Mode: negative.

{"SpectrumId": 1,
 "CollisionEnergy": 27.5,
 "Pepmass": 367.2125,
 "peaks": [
  {"mz": 59.0138, "i": 100, "ann": "C2H3O2-"},
  {"mz": 70.0104, "i": 23},
  {"mz": 101.0055, "i": 5},
  {"mz": 113.0973, "i": 10, "ann": "C7H13O-"},
  {"mz": 235.2683, "i": 5},
  {"mz": 293.2125, "i": 65, "ann": "C18H29O3- (loss of C2H2O3)"},
  {"mz": 329.0682, "i": 6},
  {"mz": 349.2658, "i": 38}
]}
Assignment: Best ion formula, uncertain: C20H31O6-.

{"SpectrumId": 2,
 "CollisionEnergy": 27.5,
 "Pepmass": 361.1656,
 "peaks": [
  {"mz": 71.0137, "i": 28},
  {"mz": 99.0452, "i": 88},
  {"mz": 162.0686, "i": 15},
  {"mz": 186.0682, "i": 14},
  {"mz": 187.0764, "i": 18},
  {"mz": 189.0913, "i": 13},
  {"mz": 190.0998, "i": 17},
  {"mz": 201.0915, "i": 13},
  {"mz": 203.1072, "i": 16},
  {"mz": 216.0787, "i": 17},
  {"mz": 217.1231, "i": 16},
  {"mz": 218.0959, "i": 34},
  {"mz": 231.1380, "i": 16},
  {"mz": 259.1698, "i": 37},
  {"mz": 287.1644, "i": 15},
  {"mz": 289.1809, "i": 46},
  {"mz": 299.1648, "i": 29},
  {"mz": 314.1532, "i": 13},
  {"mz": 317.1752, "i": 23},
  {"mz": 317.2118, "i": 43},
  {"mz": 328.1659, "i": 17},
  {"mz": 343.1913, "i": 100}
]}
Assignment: Ion C20H25O6-, likely [M-H]- of C20H26O6; structure open.

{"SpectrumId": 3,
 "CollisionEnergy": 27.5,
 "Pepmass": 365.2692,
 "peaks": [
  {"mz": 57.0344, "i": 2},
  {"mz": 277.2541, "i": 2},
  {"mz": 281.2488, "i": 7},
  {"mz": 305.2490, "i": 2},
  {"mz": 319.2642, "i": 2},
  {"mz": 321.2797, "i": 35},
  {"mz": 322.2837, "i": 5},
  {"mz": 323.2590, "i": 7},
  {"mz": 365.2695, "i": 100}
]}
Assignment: Ion formula C22H37O4-; adduct and structure open.

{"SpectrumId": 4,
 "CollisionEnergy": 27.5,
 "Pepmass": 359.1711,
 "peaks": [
  {"mz": 165.1284, "i": 29, "ann": "C11H17O- (loss of C6H10O7)"},
  {"mz": 183.1389, "i": 100, "ann": "C11H19O2- (loss of C6H8O6)"},
  {"mz": 184.1424, "i": 7},
  {"mz": 227.1288, "i": 77, "ann": "C12H19O4- (loss of C5H8O4)"},
  {"mz": 228.1321, "i": 6},
  {"mz": 359.1712, "i": 16, "ann": "precursor"}
]}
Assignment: Ion C17H27O8-, likely [M-H]- of C17H28O8; structure open.

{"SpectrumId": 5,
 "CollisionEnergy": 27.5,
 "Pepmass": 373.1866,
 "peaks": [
  {"mz": 59.0138, "i": 100, "ann": "C2H3O2-"},
  {"mz": 71.0139, "i": 8, "ann": "C3H3O2-"},
  {"mz": 73.0295, "i": 6, "ann": "C3H5O2-"},
  {"mz": 85.0296, "i": 8, "ann": "C4H5O2-"},
  {"mz": 101.0244, "i": 10, "ann": "C4H5O3-"},
  {"mz": 113.0246, "i": 4, "ann": "C5H5O3-"},
  {"mz": 149.0459, "i": 8, "ann": "C5H9O5-"},
  {"mz": 197.1180, "i": 14, "ann": "C11H17O3- (loss of C7H12O5)"},
  {"mz": 227.1290, "i": 12, "ann": "C12H19O4- (loss of C6H10O4)"},
  {"mz": 241.1083, "i": 15, "ann": "C12H17O5- (loss of C6H12O3)"},
  {"mz": 269.1398, "i": 7, "ann": "C14H21O5- (loss of C4H8O3)"},
  {"mz": 287.1501, "i": 17, "ann": "C14H23O6- (loss of C4H6O2)"},
  {"mz": 331.1761, "i": 10},
  {"mz": 373.1869, "i": 12, "ann": "precursor"}
]}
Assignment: Ion C18H29O8-, likely [M-H]- of C18H30O8; structure open.

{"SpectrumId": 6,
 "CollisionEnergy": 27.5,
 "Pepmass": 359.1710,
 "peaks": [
  {"mz": 57.0346, "i": 7, "ann": "C3H5O-"},
  {"mz": 59.0138, "i": 100, "ann": "C2H3O2-"},
  {"mz": 71.0138, "i": 6, "ann": "C3H3O2-"},
  {"mz": 79.9573, "i": 8},
  {"mz": 80.9651, "i": 14},
  {"mz": 96.9601, "i": 6},
  {"mz": 101.0609, "i": 6, "ann": "C5H9O2-"},
  {"mz": 136.0529, "i": 17, "ann": "C8H8O2-•"},
  {"mz": 137.0609, "i": 23, "ann": "C8H9O2-"},
  {"mz": 151.0764, "i": 5, "ann": "C9H11O2-"},
  {"mz": 153.0922, "i": 8, "ann": "C9H13O2-"},
  {"mz": 164.0479, "i": 6},
  {"mz": 165.0558, "i": 6, "ann": "C9H9O3- (loss of C8H18O5)"},
  {"mz": 177.0921, "i": 14, "ann": "C11H13O2- (loss of C6H14O6)"},
  {"mz": 197.0817, "i": 5, "ann": "C10H13O4- (loss of C7H14O4)"},
  {"mz": 227.1285, "i": 8},
  {"mz": 251.1287, "i": 7, "ann": "C14H19O4- (loss of C3H8O4)"},
  {"mz": 279.1237, "i": 58, "ann": "C15H19O5- (loss of C2H8O3)"},
  {"mz": 280.1269, "i": 5},
  {"mz": 299.1859, "i": 11},
  {"mz": 317.1967, "i": 63},
  {"mz": 318.2000, "i": 7}
]}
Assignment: Best ion formula, uncertain: C17H27O8-.

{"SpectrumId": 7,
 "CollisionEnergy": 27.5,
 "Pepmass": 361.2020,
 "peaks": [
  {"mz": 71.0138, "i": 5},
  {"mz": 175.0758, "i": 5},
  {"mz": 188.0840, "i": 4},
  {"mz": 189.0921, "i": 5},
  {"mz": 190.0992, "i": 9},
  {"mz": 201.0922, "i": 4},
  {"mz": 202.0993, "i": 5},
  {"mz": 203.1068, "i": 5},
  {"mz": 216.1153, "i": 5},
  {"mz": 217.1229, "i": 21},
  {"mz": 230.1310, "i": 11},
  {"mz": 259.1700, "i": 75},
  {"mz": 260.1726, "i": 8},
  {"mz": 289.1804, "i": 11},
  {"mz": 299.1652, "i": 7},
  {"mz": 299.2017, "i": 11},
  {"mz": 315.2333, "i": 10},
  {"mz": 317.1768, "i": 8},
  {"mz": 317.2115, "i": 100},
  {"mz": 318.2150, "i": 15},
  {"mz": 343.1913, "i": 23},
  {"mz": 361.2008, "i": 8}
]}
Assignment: Ion formula C21H29O5-; adduct and structure open.

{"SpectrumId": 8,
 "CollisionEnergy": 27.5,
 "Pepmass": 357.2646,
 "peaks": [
  {"mz": 55.6320, "i": 8},
  {"mz": 57.5496, "i": 9},
  {"mz": 59.0137, "i": 100, "ann": "C2H3O2-"},
  {"mz": 61.9882, "i": 13},
  {"mz": 69.3643, "i": 71},
  {"mz": 78.4172, "i": 12},
  {"mz": 98.1987, "i": 11},
  {"mz": 121.0294, "i": 19, "ann": "C7H5O2-"}
]}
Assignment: Ion formula C20H37O5-; adduct and structure open.

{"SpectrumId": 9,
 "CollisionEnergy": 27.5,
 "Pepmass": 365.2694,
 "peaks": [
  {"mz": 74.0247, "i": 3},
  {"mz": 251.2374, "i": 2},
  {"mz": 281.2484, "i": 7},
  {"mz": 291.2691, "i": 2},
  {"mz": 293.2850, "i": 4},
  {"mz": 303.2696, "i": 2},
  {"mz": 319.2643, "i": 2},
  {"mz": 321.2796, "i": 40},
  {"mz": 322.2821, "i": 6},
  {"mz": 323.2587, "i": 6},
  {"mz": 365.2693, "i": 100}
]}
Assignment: Ion formula C22H37O4-; adduct and structure open.

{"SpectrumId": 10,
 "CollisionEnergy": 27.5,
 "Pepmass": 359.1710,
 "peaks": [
  {"mz": 59.0137, "i": 7, "ann": "C2H3O2-"},
  {"mz": 69.0346, "i": 7, "ann": "C4H5O-"},
  {"mz": 83.0502, "i": 9, "ann": "C5H7O-"},
  {"mz": 101.0607, "i": 6, "ann": "C5H9O2-"},
  {"mz": 133.1023, "i": 12, "ann": "C10H13-"},
  {"mz": 135.1180, "i": 29, "ann": "C10H15-"},
  {"mz": 183.1390, "i": 5, "ann": "C11H19O2- (loss of C6H8O6)"},
  {"mz": 227.0960, "i": 8},
  {"mz": 227.1287, "i": 100, "ann": "C12H19O4- (loss of C5H8O4)"},
  {"mz": 228.1317, "i": 7},
  {"mz": 299.1869, "i": 5},
  {"mz": 317.1966, "i": 14},
  {"mz": 359.1695, "i": 9, "ann": "precursor"}
]}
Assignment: Best ion formula, uncertain: C17H27O8-.

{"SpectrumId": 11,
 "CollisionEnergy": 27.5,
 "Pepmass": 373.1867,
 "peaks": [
  {"mz": 57.0345, "i": 5, "ann": "C3H5O-"},
  {"mz": 111.0816, "i": 8, "ann": "C7H11O-"},
  {"mz": 165.1284, "i": 100, "ann": "C11H17O-"},
  {"mz": 166.1318, "i": 8},
  {"mz": 209.1183, "i": 9, "ann": "C12H17O3- (loss of C6H12O5)"},
  {"mz": 227.1288, "i": 9, "ann": "C12H19O4- (loss of C6H10O4)"},
  {"mz": 241.1443, "i": 4, "ann": "C13H21O4- (loss of C5H8O4)"}
]}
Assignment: Ion C18H29O8-, likely [M-H]- of C18H30O8; structure open.

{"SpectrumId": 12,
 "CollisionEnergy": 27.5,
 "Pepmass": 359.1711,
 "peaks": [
  {"mz": 59.0138, "i": 6, "ann": "C2H3O2-"},
  {"mz": 71.0502, "i": 21, "ann": "C4H7O-"},
  {"mz": 83.0503, "i": 4, "ann": "C5H7O-"},
  {"mz": 133.1024, "i": 7, "ann": "C10H13-"},
  {"mz": 135.1180, "i": 28, "ann": "C10H15-"},
  {"mz": 153.1286, "i": 8, "ann": "C10H17O-"},
  {"mz": 179.1078, "i": 13, "ann": "C11H15O2- (loss of C6H12O6)"},
  {"mz": 227.1288, "i": 100, "ann": "C12H19O4- (loss of C5H8O4)"},
  {"mz": 228.1323, "i": 7},
  {"mz": 317.1978, "i": 4}
]}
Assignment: Best ion formula, uncertain: C17H27O8-.

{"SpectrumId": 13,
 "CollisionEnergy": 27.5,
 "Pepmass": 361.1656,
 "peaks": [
  {"mz": 57.0344, "i": 35, "ann": "C3H5O-"},
  {"mz": 71.0138, "i": 25, "ann": "C3H3O2-"},
  {"mz": 99.0451, "i": 64, "ann": "C5H7O2-"},
  {"mz": 159.0821, "i": 15, "ann": "C11H11O-"},
  {"mz": 162.0688, "i": 21, "ann": "C10H10O2-•"},
  {"mz": 175.1129, "i": 15, "ann": "C12H15O- (loss of C8H10O5)"},
  {"mz": 187.0762, "i": 15, "ann": "C12H11O2- (loss of C8H14O4)"},
  {"mz": 189.0922, "i": 14, "ann": "C12H13O2- (loss of C8H12O4)"},
  {"mz": 201.0918, "i": 12, "ann": "C13H13O2- (loss of C7H12O4)"},
  {"mz": 216.0787, "i": 12},
  {"mz": 217.1232, "i": 91, "ann": "C14H17O2- (loss of C6H8O4)"},
  {"mz": 231.1391, "i": 14, "ann": "C15H19O2- (loss of C5H6O4)"},
  {"mz": 271.1340, "i": 13, "ann": "C17H19O3- (loss of C3H6O3)"},
  {"mz": 274.1568, "i": 18},
  {"mz": 289.1810, "i": 59, "ann": "C18H25O3- (loss of C2O3)"},
  {"mz": 299.1653, "i": 40, "ann": "C19H23O3- (loss of CH2O3)"},
  {"mz": 300.1708, "i": 14},
  {"mz": 314.1522, "i": 18},
  {"mz": 317.1763, "i": 27, "ann": "C19H25O4- (loss of CO2)"},
  {"mz": 328.1683, "i": 20},
  {"mz": 343.1911, "i": 100},
  {"mz": 344.1942, "i": 12}
]}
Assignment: Ion C20H25O6-, likely [M-H]- of C20H26O6; structure open.

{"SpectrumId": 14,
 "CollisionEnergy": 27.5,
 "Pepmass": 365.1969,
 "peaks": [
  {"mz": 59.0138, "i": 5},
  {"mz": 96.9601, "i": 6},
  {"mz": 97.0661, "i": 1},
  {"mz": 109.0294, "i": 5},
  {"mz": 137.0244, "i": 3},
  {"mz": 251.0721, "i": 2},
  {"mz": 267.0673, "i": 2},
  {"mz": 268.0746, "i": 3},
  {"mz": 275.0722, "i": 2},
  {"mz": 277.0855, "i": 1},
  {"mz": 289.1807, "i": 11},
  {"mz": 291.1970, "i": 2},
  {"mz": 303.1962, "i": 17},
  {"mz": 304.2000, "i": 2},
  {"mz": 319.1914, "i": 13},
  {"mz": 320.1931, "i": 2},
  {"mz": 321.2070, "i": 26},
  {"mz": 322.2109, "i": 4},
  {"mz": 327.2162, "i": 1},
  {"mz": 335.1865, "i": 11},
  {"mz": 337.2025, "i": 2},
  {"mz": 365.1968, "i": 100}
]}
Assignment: Ion formula C20H29O6-; adduct and structure open.

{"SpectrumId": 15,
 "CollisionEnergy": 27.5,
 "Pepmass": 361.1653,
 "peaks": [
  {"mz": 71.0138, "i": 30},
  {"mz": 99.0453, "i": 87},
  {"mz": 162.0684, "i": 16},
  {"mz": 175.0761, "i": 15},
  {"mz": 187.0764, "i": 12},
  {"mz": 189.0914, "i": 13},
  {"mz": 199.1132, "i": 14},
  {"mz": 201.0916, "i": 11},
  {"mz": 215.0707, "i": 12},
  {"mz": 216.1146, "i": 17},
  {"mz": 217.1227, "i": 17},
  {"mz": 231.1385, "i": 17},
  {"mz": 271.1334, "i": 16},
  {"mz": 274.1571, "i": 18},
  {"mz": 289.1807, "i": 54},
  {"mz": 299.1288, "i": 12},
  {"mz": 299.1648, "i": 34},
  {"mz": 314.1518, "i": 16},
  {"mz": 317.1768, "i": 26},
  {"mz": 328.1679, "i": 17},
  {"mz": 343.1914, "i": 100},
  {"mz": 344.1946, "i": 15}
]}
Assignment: Ion C20H25O6-, likely [M-H]- of C20H26O6; structure open.

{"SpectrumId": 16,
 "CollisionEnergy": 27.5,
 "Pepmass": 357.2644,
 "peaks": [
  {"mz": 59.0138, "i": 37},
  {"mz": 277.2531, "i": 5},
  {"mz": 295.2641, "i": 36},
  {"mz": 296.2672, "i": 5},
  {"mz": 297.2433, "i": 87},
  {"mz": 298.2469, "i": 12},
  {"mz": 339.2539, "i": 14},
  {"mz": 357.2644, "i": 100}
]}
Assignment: Ion formula C20H37O5-; adduct and structure open.

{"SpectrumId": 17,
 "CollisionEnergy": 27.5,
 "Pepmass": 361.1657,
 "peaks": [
  {"mz": 99.0452, "i": 100, "ann": "C5H7O2-"}
]}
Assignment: Ion C20H25O6-, likely [M-H]- of C20H26O6; structure open.

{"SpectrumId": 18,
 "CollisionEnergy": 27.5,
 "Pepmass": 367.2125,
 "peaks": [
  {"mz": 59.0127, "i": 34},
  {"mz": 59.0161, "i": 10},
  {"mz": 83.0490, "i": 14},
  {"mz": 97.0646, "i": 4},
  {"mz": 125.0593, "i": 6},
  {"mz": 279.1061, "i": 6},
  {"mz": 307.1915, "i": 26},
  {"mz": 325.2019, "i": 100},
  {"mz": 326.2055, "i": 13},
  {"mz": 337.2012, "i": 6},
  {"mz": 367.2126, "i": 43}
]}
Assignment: Ion formula C20H31O6-; adduct and structure open.

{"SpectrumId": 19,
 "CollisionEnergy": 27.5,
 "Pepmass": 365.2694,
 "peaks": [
  {"mz": 57.0345, "i": 25, "ann": "C3H5O-"},
  {"mz": 81.0345, "i": 88, "ann": "C5H5O-"},
  {"mz": 83.0139, "i": 9, "ann": "C4H3O2-"},
  {"mz": 125.0244, "i": 28, "ann": "C6H5O3-"},
  {"mz": 365.2693, "i": 100, "ann": "precursor"}
]}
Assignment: Best ion formula, uncertain: C22H37O4-.

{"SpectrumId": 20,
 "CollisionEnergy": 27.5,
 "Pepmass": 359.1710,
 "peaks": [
  {"mz": 89.0244, "i": 6, "ann": "C3H5O3-"},
  {"mz": 149.0455, "i": 29, "ann": "C5H9O5-"},
  {"mz": 165.1284, "i": 27, "ann": "C11H17O- (loss of C6H10O7)"},
  {"mz": 183.1389, "i": 100, "ann": "C11H19O2- (loss of C6H8O6)"},
  {"mz": 184.1423, "i": 8},
  {"mz": 227.1287, "i": 87, "ann": "C12H19O4- (loss of C5H8O4)"},
  {"mz": 228.1319, "i": 6},
  {"mz": 359.1707, "i": 8, "ann": "precursor"}
]}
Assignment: Ion C17H27O8-, likely [M-H]- of C17H28O8; structure open.

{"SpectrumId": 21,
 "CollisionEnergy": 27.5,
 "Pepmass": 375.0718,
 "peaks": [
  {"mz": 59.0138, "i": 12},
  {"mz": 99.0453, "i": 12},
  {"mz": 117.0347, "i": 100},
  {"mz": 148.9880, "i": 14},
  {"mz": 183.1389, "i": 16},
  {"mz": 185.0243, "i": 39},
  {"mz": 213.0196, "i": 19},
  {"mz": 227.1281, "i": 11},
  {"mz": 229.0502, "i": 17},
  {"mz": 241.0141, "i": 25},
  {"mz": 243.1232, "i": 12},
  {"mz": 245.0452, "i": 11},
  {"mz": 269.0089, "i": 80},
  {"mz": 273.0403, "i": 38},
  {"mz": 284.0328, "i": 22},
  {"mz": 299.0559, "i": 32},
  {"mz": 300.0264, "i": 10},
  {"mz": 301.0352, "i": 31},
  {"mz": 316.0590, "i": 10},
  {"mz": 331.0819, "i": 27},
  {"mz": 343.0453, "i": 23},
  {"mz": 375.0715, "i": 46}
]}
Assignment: Best ion formula, uncertain: C18H15O9-.

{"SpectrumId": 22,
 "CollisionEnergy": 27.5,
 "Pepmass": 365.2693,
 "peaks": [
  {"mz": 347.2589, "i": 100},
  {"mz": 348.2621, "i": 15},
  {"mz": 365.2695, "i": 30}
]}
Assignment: Ion formula C22H37O4-; adduct and structure open.

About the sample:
Organism listed for the study: Helianthus annuus
Acquired on: Q Exactive
Project: Reference metabolome of Helianthus annuus, several tissues, redundant spectra removed
